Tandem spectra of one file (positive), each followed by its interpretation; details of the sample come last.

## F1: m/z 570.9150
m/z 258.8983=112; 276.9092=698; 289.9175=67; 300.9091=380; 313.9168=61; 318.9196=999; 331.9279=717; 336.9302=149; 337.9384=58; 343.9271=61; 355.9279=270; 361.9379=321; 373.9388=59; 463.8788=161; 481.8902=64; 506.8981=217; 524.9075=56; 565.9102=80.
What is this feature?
Reads as inorganic or metal-containing ion. Confidence 0.80. RT = 44.4 min

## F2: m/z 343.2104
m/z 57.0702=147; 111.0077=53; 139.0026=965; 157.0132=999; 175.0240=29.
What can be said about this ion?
Tentatively tributyl (Z)-prop-1-ene-1,2,3-tricarboxylate, CCCCOC(=O)C=C(CC(=O)OCCCC)C(=O)OCCCC or a related isomer (C18H30O6, [M+H]+). Confidence 0.53. RT = 44.4 min.
Annotated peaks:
  157.0132: C6H5O5+
  111.0077: C5H3O3+
  57.0702: C4H9+

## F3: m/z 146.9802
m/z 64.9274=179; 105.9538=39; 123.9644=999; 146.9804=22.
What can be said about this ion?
Likely magnesium adduct ion: MgC2H4N2O2Cl+. Confidence 0.69. RT = 44.4 min

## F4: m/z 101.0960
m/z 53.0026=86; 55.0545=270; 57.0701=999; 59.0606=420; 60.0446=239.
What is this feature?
C6H13O+; most likely C6H12O as [M+H]+. No structure assigned. Confidence 0.90. RT = 44.5 min.
Annotated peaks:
  57.0701: C4H9+ (C2H4O lost)
  55.0545: C4H7+ (C2H6O lost)
Ranked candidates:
  16% n-Butyl vinyl ether, C=COCCCC as [M+H]+
  4% 2-Butoxyethanol, CCCCOCCO as [M+H-H2O]+
  4% 1-ethenoxy-2-methylpropane, C=COCC(C)C as [M+H]+
  3% 3-methylpentanal, CCC(C)CC=O as [M+H]+
  3% 3,3-Dimethylbutyraldehyde, CC(C)(C)CC=O as [M+H]+
  70% something else

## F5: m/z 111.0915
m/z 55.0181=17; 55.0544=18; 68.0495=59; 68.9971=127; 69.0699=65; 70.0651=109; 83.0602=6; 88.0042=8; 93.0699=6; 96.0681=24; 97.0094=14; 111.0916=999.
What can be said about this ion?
Composition C6H11N2+; not identified further. Confidence 0.97. RT = 44.5 min.
Annotated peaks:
  111.0916: precursor
  83.0602: C4H7N2+ (C2H4 lost)
  70.0651: C4H8N+ (C2H3N lost)
  69.0699: C5H9+ (CH2N2 lost)
  68.0495: C4H6N+ (C2H5N lost)
  55.0544: C4H7+ (C2H4N2 lost)

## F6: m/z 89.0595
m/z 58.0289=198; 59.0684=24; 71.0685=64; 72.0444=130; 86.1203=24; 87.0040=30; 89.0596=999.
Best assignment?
Ion formula probably C4H9O2+. May be an in-source fragment. RT = 44.5 min

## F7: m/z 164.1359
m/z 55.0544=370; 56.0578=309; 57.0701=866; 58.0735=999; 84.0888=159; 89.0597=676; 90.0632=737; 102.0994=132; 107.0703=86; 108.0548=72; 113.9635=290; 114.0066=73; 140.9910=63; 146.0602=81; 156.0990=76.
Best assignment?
No annotation. RT = 44.5 min

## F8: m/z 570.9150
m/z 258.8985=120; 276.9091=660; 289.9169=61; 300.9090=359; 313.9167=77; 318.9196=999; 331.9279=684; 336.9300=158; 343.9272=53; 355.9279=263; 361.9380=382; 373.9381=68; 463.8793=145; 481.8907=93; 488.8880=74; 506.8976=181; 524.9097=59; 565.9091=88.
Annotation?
Reads as inorganic or metal-containing ion. Confidence 0.80. RT = 44.5 min

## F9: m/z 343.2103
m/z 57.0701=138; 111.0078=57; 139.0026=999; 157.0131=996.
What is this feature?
Tentatively tributyl (Z)-prop-1-ene-1,2,3-tricarboxylate, CCCCOC(=O)C=C(CC(=O)OCCCC)C(=O)OCCCC or a related isomer (C18H30O6, [M+H]+). Confidence 0.53. RT = 44.5 min.
Annotated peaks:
  157.0131: C6H5O5+
  111.0078: C5H3O3+
  57.0701: C4H9+

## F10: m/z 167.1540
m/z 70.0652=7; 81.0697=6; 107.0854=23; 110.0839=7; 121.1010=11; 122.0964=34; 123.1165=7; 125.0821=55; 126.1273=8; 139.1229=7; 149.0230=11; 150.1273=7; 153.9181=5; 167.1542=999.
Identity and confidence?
Ion formula probably C10H19N2+. Confidence 0.74. RT = 44.6 min.
Annotated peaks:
  167.1542: precursor
  150.1273: C10H16N+ (NH3 lost)
  139.1229: C8H15N2+ (C2H4 lost)
  126.1273: C8H16N+ (C2H3N lost)
  123.1165: C9H15+ (CH4N2 lost)
  122.0964: C8H12N+ (C2H7N lost)
  121.1010: C9H13+ (CH6N2 lost)
  107.0854: C8H11+ (C2H8N2 lost)
  81.0697: C6H9+ (C4H10N2 lost)
  70.0652: C4H8N+ (C6H11N lost)

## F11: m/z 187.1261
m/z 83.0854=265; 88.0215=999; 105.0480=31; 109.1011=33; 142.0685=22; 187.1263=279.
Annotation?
Likely 3-cyclohexyl-1,1-dimethylthiourea, CN(C)C(=S)NC1CCCCC1 (C9H18N2S, [M+H]+). Confidence 0.75. RT = 44.6 min.
Annotated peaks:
  187.1263: precursor
  88.0215: C3H6NS+ (C6H13N lost)
  83.0854: C6H11+ (piece *C1CCCCC1)
Ranked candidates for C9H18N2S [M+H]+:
  75% 3-cyclohexyl-1,1-dimethylthiourea, CN(C)C(=S)NC1CCCCC1
  25% something else

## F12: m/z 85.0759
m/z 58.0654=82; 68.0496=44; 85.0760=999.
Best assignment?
C4H9N2+; most likely C4H8N2 as [M+H]+. No structure assigned. Confidence 0.71. RT = 44.6 min.
Annotated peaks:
  85.0760: precursor
  68.0496: C4H6N+ (NH3 lost)
  58.0654: C3H8N+ (HCN lost)
Ranked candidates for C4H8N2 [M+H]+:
  6% 4-aminobutanenitrile, N#CCCCN
  4% 2-methylpropane-1,3-diimine, CC(C=N)C=N
  90% something else

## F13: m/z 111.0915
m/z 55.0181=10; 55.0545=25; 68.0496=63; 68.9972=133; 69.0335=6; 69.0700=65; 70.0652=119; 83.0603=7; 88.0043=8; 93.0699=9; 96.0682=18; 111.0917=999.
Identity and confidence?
Composition C6H11N2+; not identified further. Confidence 0.97. RT = 44.6 min.
Annotated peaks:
  111.0917: precursor
  83.0603: C4H7N2+ (C2H4 lost)
  70.0652: C4H8N+ (C2H3N lost)
  69.0700: C5H9+ (CH2N2 lost)
  68.0496: C4H6N+ (C2H5N lost)
  55.0545: C4H7+ (C2H4N2 lost)

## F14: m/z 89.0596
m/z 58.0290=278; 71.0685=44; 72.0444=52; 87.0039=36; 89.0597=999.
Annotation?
Ion formula probably C4H9O2+. May be an in-source fragment. RT = 44.6 min

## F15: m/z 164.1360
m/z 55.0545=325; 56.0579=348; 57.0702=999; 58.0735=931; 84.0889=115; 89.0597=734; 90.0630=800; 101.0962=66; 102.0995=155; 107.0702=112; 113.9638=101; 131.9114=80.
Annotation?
Unassigned. RT = 44.6 min

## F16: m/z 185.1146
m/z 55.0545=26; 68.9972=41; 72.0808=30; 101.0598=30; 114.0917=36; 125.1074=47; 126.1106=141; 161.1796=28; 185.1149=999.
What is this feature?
By mass alone: 125.1074 C7H13N2+, 114.0917 C6H12NO+. RT = 44.6 min

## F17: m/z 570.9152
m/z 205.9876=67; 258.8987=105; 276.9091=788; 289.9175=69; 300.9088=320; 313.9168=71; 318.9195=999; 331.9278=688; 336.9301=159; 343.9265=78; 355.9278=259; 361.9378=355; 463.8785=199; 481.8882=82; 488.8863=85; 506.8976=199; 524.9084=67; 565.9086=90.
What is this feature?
Reads as inorganic or metal-containing ion. Confidence 0.80. RT = 44.6 min

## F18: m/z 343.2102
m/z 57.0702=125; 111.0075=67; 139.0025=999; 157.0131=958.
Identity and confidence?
Tentatively tributyl (Z)-prop-1-ene-1,2,3-tricarboxylate, CCCCOC(=O)C=C(CC(=O)OCCCC)C(=O)OCCCC or a related isomer (C18H30O6, [M+H]+). Class: Carboxylic acids and derivatives. Confidence 0.53. RT = 44.7 min.
Annotated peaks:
  157.0131: C6H5O5+
  111.0075: C5H3O3+
  57.0702: C4H9+

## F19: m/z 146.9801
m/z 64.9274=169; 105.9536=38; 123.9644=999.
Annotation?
Likely magnesium adduct ion: MgC2H4N2O2Cl+. Confidence 0.69. RT = 44.7 min

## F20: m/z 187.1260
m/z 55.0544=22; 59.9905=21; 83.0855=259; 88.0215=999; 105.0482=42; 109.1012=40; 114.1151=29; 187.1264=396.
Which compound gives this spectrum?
Likely 3-cyclohexyl-1,1-dimethylthiourea, CN(C)C(=S)NC1CCCCC1 (C9H18N2S, [M+H]+). Confidence 0.74. RT = 44.7 min.
Annotated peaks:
  187.1264: precursor
  109.1012: C8H13+ (CH6N2S lost)
  105.0482: C3H9N2S+ (C6H10 lost)
  88.0215: C3H6NS+ (C6H13N lost)
  83.0855: C6H11+ (piece *C1CCCCC1)
Ranked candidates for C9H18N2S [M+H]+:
  74% 3-cyclohexyl-1,1-dimethylthiourea, CN(C)C(=S)NC1CCCCC1
  26% something else

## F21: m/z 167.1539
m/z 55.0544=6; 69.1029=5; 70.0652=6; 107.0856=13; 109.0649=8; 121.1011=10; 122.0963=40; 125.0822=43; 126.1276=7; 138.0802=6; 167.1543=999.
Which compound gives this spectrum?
Ion formula probably C10H19N2+. Confidence 0.74. RT = 44.7 min.
Annotated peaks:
  167.1543: precursor
  126.1276: C8H16N+ (C2H3N lost)
  122.0963: C8H12N+ (C2H7N lost)
  121.1011: C9H13+ (CH6N2 lost)
  107.0856: C8H11+ (C2H8N2 lost)
  70.0652: C4H8N+ (C6H11N lost)
  55.0544: C4H7+

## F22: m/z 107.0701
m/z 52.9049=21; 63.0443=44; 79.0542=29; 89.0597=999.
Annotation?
Likely Diethylene glycol, OCCOCCO (C4H10O3, [M+H]+). Confidence 0.71. RT = 44.7 min.
Annotated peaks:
  89.0597: C4H9O2+ (H2O lost)
  63.0443: C2H7O2+ (C2H4O lost)
Ranked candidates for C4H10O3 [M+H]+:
  71% Diethylene glycol, OCCOCCO
  29% something else

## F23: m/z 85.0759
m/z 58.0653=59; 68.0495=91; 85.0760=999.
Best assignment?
C4H9N2+; most likely C4H8N2 as [M+H]+. No structure assigned. Confidence 0.71. RT = 44.7 min.
Annotated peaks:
  85.0760: precursor
  68.0495: C4H6N+ (NH3 lost)
  58.0653: C3H8N+ (HCN lost)
Ranked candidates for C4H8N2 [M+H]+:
  6% 4-aminobutanenitrile, N#CCCCN
  4% 2-methylpropane-1,3-diimine, CC(C=N)C=N
  90% something else

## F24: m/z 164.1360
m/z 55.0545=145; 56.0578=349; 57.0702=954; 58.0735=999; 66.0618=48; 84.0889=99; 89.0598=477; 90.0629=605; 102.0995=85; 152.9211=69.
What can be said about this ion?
Not annotated. RT = 44.7 min

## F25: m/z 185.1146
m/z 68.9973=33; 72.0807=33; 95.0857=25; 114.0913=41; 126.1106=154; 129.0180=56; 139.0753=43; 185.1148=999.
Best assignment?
By mass alone: 114.0913 C6H12NO+. RT = 44.7 min

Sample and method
Organism or sample type: Mus musculus
Mass spectrometer: Thermo Exactive Plus Orbitrap
Genotype: wild type
Method: HILIC, positive mode
Time: 9 h
Treatment: cystine starvation plus LPS
Material: bone marrow-derived macrophages
This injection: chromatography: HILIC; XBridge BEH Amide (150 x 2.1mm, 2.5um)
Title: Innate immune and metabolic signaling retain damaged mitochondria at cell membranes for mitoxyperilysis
